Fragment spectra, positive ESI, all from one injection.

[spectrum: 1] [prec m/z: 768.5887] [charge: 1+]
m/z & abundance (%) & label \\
93.069 & 12 & C7H9+ \\
95.085 & 22 & C7H11+ \\
97.101 & 7 & C7H13+ \\
107.085 & 9 & C8H11+ \\
109.101 & 14 & C8H13+ \\
121.101 & 10 & C9H13+ \\
125.000 & 6 & C2H6O4P+ \\
135.117 & 9 & C10H15+ \\
146.982 & 48 &  \\
184.073 & 100 & C5H15NO4P+ \\
294.315 & 20 & C20H40N+ \\
307.299 & 7 & C21H39O+ \\
308.331 & 6 & C21H42N+ \\
363.289 & 12 & C23H39O3+ \\
377.304 & 40 & C24H41O3+ \\
391.320 & 10 & C25H43O3+ \\
392.292 & 9 & C20H43NO4P+ \\
563.541 & 6 &  \\
END
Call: Best ion formula, uncertain: C44H83NO7P+. A better scan would help confirm this. Estimated probability 0.67. Retention 3657 s.

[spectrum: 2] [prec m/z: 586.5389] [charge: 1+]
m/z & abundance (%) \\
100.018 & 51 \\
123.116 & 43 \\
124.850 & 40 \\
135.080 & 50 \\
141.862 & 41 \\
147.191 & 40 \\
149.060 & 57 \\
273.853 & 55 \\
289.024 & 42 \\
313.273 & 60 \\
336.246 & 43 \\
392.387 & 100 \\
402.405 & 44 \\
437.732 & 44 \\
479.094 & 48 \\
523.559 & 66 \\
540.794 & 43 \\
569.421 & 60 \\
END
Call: Best ion formula, uncertain: C35H72NO5+. Retention 3658 s.

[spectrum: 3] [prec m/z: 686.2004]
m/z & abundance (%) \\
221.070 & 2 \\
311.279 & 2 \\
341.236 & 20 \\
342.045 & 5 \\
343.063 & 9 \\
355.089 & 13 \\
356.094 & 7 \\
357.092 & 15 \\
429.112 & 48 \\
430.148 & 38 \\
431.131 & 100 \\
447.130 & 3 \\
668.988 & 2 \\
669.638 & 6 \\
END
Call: Reads as siloxane background ion. A better scan would help confirm this. Estimated probability 0.93. Retention 3672 s.

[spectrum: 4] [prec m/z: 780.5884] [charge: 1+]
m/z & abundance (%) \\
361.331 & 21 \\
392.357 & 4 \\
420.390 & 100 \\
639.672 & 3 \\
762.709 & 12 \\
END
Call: Composition C45H83NO7P+; not identified further. A better scan would help confirm this. Retention 3680 s.

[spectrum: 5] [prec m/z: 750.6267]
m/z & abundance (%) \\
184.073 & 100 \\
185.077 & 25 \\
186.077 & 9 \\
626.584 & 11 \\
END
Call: Best ion formula, uncertain: C42H87NO7P+. The selected precursor is its M+2 isotope peak. Estimated probability 0.67. Retention 3684 s.

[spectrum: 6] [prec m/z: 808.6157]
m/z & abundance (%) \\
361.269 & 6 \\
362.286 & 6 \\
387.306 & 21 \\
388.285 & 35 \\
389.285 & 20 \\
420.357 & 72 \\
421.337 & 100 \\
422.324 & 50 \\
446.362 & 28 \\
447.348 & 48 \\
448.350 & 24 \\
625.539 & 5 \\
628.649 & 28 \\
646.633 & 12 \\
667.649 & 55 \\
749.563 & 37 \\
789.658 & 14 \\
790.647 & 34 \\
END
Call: Best ion formula, uncertain: C47H87NO7P+. A better scan would help confirm this. Retention 3687 s.

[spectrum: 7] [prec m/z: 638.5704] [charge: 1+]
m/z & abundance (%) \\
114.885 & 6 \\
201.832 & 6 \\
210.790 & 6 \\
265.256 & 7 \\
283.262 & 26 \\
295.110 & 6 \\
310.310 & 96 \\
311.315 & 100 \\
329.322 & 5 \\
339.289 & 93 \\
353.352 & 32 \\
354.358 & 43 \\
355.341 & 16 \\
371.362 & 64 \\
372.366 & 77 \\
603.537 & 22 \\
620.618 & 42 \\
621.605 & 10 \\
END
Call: Best ion formula, uncertain: C39H76NO5+. Retention 3690 s.

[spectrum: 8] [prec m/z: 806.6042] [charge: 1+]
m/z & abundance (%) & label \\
361.291 & 5 &  \\
387.321 & 34 &  \\
420.352 & 100 &  \\
446.373 & 34 & C25H53NO3P+ \\
665.653 & 8 &  \\
788.672 & 16 &  \\
END
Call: Tentatively the lipid PE 42:4 (C47H86NO8P, [M+H-H2O]+). A better scan would help confirm this. Estimated probability 0.66. Retention 3694 s.

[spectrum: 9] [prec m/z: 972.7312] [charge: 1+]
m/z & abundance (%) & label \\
264.250 & 5 &  \\
384.422 & 3 &  \\
618.694 & 8 &  \\
630.702 & 100 &  \\
632.715 & 9 &  \\
648.700 & 87 & C44H90NO+ \\
792.728 & 6 &  \\
810.718 & 43 & C49H96NO7+ \\
END
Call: Likely formula C54H101NO13 ([M+H]+, ion C54H102NO13+). Likely class: Sphingolipids. A better scan would help confirm this. Estimated probability 0.91. Retention 3696 s.

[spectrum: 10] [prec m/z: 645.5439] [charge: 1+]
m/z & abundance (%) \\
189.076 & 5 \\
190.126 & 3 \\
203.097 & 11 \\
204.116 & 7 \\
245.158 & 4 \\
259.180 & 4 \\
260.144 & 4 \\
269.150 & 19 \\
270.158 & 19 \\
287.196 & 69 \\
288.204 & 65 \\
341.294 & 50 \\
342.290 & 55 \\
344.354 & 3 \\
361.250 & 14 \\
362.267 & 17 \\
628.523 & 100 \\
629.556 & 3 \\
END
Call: Best ion formula, uncertain: C41H73O5+. A better scan would help confirm this. Some main peaks are unassigned, so the spectrum may be mixed. Retention 3707 s.

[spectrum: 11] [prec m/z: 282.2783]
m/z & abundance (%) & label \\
95.085 & 3 & C7H11+ \\
97.101 & 5 & C7H13+ \\
100.075 & 2 & C5H10NO+ \\
109.101 & 3 & C8H13+ \\
111.117 & 3 & C8H15+ \\
114.091 & 4 & C6H12NO+ \\
121.101 & 2 & C9H13+ \\
128.107 & 3 & C7H14NO+ \\
135.117 & 4 & C10H15+ \\
142.122 & 3 & C8H16NO+ \\
149.132 & 4 & C11H17+ \\
156.138 & 2 & C9H18NO+ \\
163.148 & 3 &  \\
177.164 & 2 &  \\
226.216 & 2 & C14H28NO+ (C4H8 lost) \\
247.242 & 18 & C18H31+ (H2O + NH3 lost) \\
265.252 & 19 & C18H33O+ (NH3 lost) \\
282.279 & 100 & precursor \\
END
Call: Tentatively the lipid FA 18:1 amide (C18H35NO, [M+H]+). Estimated probability 0.61. Retention 3713 s.

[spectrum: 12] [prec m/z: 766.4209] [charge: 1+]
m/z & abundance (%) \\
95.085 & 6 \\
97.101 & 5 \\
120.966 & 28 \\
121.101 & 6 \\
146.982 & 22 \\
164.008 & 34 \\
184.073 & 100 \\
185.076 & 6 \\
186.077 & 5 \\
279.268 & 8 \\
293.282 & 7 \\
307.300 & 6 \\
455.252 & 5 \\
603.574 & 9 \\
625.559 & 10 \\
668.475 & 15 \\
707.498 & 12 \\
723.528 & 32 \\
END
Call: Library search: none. No formula scored well. Small ions: 121.101 C9H13+, 97.101 C7H13+, 95.085 C7H11+. Retention 3723 s.

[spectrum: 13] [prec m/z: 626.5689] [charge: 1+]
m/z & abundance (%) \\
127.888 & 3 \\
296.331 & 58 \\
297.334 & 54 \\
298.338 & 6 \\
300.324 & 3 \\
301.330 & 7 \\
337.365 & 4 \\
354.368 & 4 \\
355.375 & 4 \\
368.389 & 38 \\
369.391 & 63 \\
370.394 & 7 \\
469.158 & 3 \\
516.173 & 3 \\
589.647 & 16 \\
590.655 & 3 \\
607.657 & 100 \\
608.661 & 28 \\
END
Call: Best ion formula, uncertain: C38H76NO5+. A better scan would help confirm this. Retention 3747 s.

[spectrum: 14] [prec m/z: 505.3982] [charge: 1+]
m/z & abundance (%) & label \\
95.085 & 75 & C7H11+ \\
97.101 & 52 & C7H13+ \\
109.101 & 100 & C8H13+ \\
111.117 & 45 & C8H15+ \\
121.102 & 33 & C9H13+ \\
123.116 & 84 & C9H15+ \\
137.060 & 64 & C8H9O2+ \\
137.133 & 64 & C10H17+ \\
151.146 & 39 &  \\
164.861 & 29 &  \\
170.209 & 26 &  \\
219.059 & 24 &  \\
229.956 & 25 &  \\
283.319 & 53 &  \\
319.706 & 26 &  \\
351.340 & 35 &  \\
455.461 & 63 &  \\
496.671 & 35 &  \\
END
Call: Best ion formula, uncertain: C30H53N2O4+. A better scan would help confirm this. Estimated probability 0.80. Retention 3749 s.

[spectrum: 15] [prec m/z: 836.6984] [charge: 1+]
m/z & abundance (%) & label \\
146.982 & 3 &  \\
184.073 & 6 &  \\
264.268 & 11 & C18H34N+ \\
280.299 & 19 & C19H38N+ \\
292.300 & 100 & C20H38N+ \\
294.315 & 2 &  \\
310.310 & 10 & C20H40NO+ \\
644.634 & 3 &  \\
652.599 & 3 &  \\
653.604 & 12 & C41H81O5+ \\
656.634 & 11 & C44H82NO2+ \\
658.649 & 6 & C44H84NO2+ \\
674.644 & 2 &  \\
777.597 & 3 &  \\
END
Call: Tentatively the lipid HexCer 44:3;O2 (C50H93NO8, [M+H]+). Estimated probability 0.65. Retention 3756 s.

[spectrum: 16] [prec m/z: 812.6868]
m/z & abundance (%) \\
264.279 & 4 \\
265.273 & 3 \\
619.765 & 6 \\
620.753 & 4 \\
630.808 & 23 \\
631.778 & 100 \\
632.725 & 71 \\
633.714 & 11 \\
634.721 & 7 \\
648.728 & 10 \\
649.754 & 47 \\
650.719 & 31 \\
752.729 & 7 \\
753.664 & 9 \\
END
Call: Best ion formula, uncertain: C48H95NO6P+. This ion alone may not settle the call. Some main peaks are unassigned, so the spectrum may be mixed. Retention 3765 s.

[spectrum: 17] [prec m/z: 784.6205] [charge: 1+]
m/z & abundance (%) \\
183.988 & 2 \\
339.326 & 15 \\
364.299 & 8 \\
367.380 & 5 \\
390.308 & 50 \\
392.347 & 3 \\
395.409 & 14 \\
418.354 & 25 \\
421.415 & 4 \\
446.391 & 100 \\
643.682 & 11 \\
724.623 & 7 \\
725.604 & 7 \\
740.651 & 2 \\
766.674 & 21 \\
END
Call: Composition C45H87NO7P+; not identified further. A better scan would help confirm this. Retention 3789 s.

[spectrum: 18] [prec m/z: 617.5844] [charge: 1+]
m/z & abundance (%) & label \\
93.069 & 19 & C7H9+ \\
95.085 & 56 & C7H11+ \\
97.064 & 22 & C6H9O+ \\
97.101 & 35 & C7H13+ \\
107.085 & 19 & C8H11+ \\
109.101 & 46 & C8H13+ \\
111.117 & 18 & C8H15+ \\
121.101 & 41 & C9H13+ \\
123.117 & 31 & C9H15+ \\
135.117 & 28 & C10H15+ \\
149.132 & 17 & C11H17+ \\
250.253 & 20 &  \\
262.253 & 45 &  \\
263.256 & 18 &  \\
279.268 & 43 & C19H35O+ \\
307.299 & 66 & C21H39O+ \\
335.330 & 36 & C23H43O+ \\
617.589 & 100 & precursor \\
END
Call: Best ion formula, uncertain: C41H77O3+. A better scan would help confirm this. Estimated probability 0.75. Retention 3792 s.

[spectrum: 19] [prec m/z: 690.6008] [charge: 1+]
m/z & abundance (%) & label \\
315.219 & 4 &  \\
341.278 & 20 &  \\
389.289 & 14 &  \\
655.595 & 17 &  \\
673.599 & 100 & C43H79NO4+• \\
END
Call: Best ion formula, uncertain: C43H80NO5+. Estimated probability 0.61. Retention 3796 s.

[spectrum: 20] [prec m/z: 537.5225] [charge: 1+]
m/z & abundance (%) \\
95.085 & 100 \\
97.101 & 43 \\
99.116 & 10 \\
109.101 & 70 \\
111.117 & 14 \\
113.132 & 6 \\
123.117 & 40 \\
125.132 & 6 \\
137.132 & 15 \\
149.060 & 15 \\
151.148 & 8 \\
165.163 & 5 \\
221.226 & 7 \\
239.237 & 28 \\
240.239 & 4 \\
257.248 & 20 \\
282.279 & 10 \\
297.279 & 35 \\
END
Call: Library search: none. Tentative formulas, best first: C35H69O3+, score 0.88. If right, neutral C35H68O3, [M+H]+. Under C35H69O3+: peaks explained: 297.279 C19H37O2+, 257.248 C16H33O2+, 239.237 C16H31O+, 221.226 C16H29+, 165.163 C12H21+, 151.148 C11H19+, 137.132 C10H17+, 125.132 C9H17+, 123.117 C9H15+, 113.132 C8H17+, 111.117 C8H15+, 109.101 C8H13+, 99.116 C7H15+, 97.101 C7H13+, 95.085 C7H11+. Retention 3797 s.

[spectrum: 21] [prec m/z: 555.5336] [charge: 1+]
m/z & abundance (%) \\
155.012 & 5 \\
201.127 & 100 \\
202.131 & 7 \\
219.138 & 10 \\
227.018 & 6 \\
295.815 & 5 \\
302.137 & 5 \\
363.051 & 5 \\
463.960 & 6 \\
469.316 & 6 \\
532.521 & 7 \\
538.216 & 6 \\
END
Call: Best ion formula, uncertain: C35H71O4+. A better scan would help confirm this. Retention 3799 s.

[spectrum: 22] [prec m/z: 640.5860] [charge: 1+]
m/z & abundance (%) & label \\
95.085 & 4 &  \\
266.284 & 23 & C18H36N+ \\
284.294 & 34 & C18H38NO+ \\
296.329 & 5 &  \\
339.288 & 4 & C21H39O3+ \\
341.303 & 5 & C21H41O3+ \\
352.392 & 10 & C24H50N+ \\
356.352 & 10 & C22H46NO2+ \\
412.415 & 22 & C26H54NO2+ \\
426.431 & 4 & C27H56NO2+ \\
436.487 & 5 & C30H62N+ \\
482.491 & 21 & C31H64NO2+ \\
496.509 & 5 & C32H66NO2+ \\
594.620 & 8 &  \\
604.604 & 10 &  \\
605.546 & 4 &  \\
606.654 & 3 &  \\
622.611 & 100 &  \\
END
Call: Composition C39H78NO5+; not identified further. Likely class: Glycerolipids. Estimated probability 0.98. Retention 3804 s.

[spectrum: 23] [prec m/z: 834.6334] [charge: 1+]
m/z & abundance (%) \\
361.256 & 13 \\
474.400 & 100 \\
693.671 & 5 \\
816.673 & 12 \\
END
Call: Composition C49H89NO7P+; not identified further. Likely class: Glycerophospholipids. A better scan would help confirm this. Estimated probability 0.91. Retention 3805 s.

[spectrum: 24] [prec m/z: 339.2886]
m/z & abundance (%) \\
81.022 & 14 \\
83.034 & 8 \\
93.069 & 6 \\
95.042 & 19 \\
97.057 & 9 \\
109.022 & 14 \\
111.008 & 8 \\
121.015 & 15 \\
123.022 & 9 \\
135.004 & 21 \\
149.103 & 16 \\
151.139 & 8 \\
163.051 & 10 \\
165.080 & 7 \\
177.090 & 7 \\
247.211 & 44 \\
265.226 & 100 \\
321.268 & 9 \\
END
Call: Best ion formula, uncertain: C21H39O3+. A better scan would help confirm this. Retention 3810 s.

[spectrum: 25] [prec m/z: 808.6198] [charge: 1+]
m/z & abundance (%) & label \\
361.325 & 17 &  \\
389.365 & 2 &  \\
420.414 & 7 &  \\
448.449 & 100 & C30H58NO+ \\
667.709 & 4 &  \\
749.675 & 4 &  \\
764.715 & 8 &  \\
765.703 & 3 &  \\
790.709 & 13 &  \\
END
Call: Composition C47H87NO7P+; not identified further. Likely class: Glycerophospholipids. A better scan would help confirm this. Estimated probability 0.97. Retention 3815 s.

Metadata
Species: Homo sapiens
MS platform: LTQ Orbitrap Velos
Study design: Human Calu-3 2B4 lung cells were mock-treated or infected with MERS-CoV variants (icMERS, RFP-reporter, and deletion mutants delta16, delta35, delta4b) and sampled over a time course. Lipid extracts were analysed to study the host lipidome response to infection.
This injection: method: lipidomics, positive mode; treatment: icMERS-CoV infection; time: 0 hours; material: Calu-3 2B4 cells
Study: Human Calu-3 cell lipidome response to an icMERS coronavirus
